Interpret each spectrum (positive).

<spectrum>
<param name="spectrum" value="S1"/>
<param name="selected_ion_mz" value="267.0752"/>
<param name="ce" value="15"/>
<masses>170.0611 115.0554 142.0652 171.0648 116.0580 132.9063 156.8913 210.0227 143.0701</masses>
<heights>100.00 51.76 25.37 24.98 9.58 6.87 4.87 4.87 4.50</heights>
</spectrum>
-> Tentative composition C13H12N2NaO3+. (p = 0.78). RT = 320 s.
Chance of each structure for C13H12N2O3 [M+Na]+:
- 2-[3-(1H-indol-2-yl)prop-2-enoylamino]acetic acid, O=C(O)CNC(=O)C=Cc1cc2ccccc2[nH]1 (0.15)
- Indolyl-3-acryloylglycine, O=C(O)CNC(=O)C=Cc1c[nH]c2ccccc12 (0.05)
- none of these (0.80)
Fragment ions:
- m/z 170.0611 C11H8NO+ (loss of C2H4NNaO2)
- m/z 142.0652 C10H8N+
- m/z 115.0554 C9H7+

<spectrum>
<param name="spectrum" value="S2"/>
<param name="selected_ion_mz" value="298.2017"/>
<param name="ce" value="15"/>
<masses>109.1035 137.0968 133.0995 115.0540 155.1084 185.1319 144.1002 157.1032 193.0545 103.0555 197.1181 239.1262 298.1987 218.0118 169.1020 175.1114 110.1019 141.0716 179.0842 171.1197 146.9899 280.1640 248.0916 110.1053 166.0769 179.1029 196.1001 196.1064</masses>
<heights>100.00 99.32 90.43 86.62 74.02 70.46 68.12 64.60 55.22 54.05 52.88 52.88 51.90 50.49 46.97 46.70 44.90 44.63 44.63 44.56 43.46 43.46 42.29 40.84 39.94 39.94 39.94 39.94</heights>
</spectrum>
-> Tentative composition C16H28NO4+. A better scan would help confirm this. Much of the strong signal is not assigned to this ion. RT = 348 s

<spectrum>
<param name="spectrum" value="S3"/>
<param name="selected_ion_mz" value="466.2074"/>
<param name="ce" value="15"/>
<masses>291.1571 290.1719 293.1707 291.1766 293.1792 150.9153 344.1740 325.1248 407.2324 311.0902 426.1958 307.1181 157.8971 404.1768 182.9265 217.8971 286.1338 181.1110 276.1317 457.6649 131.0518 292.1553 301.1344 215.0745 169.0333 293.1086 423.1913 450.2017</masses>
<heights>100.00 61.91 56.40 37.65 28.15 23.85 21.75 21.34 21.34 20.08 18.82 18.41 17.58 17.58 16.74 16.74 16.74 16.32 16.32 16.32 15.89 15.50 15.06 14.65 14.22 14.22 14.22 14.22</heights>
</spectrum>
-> The ion is C23H32NO9+. A better scan would help confirm this. RT = 336 s

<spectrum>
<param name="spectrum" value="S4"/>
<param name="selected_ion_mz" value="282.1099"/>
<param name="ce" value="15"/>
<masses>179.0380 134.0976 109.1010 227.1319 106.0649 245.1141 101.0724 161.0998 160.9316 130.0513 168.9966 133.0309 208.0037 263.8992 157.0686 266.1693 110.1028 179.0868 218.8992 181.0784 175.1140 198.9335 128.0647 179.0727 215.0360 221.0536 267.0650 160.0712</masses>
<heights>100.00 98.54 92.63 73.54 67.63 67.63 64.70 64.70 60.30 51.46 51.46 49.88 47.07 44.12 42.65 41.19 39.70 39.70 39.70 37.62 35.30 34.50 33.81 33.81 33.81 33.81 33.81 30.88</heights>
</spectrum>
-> By mass alone: 134.0976 C9H12N+, 101.0724 C4H9N2O+. Formula: undetermined. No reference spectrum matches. RT = 299 s

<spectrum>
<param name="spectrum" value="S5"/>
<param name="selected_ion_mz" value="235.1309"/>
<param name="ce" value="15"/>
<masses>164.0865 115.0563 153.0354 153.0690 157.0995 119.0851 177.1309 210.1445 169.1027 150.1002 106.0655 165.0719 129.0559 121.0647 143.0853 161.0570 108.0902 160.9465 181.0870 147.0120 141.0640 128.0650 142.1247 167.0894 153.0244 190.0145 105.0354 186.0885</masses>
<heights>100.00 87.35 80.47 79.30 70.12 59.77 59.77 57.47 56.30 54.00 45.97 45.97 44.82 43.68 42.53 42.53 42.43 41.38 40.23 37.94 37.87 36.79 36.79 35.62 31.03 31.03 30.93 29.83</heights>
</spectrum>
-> Formula: undetermined. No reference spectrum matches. RT = 377 s

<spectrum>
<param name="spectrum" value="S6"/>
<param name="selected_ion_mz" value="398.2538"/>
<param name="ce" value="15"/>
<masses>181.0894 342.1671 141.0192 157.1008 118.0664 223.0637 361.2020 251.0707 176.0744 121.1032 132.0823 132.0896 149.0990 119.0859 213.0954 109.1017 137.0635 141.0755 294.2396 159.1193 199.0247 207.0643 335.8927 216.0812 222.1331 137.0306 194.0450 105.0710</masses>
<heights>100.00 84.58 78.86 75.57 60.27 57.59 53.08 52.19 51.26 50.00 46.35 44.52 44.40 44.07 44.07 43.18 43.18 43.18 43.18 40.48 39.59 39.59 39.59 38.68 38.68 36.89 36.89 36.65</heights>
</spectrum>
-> Tentative composition C21H36NO6+. Much of the strong signal is not assigned to this ion. RT = 377 s

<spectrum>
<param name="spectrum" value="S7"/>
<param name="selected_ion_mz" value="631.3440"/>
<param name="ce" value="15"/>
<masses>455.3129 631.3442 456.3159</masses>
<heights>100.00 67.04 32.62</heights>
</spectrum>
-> C33H52NaO10+; most likely C33H52O10 as [M+Na]+. No structure assigned. (p = 0.84). RT = 426 s.
Fragment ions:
- m/z 631.3442 precursor
- m/z 455.3129 C27H44NaO4+

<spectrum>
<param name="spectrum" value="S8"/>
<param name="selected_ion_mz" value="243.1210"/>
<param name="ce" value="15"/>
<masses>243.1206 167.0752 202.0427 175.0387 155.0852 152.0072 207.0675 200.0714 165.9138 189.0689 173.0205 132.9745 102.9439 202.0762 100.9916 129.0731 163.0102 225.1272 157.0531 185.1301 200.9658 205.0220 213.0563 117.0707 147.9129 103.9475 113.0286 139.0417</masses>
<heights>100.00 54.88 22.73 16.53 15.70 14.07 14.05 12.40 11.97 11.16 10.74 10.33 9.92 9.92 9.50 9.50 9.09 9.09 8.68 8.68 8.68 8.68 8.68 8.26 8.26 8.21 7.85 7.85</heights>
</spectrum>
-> By mass alone: 117.0707 C9H9+. Formula: undetermined. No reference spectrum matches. RT = 302 s

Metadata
Instrument: Waters SYNAPT G2-S
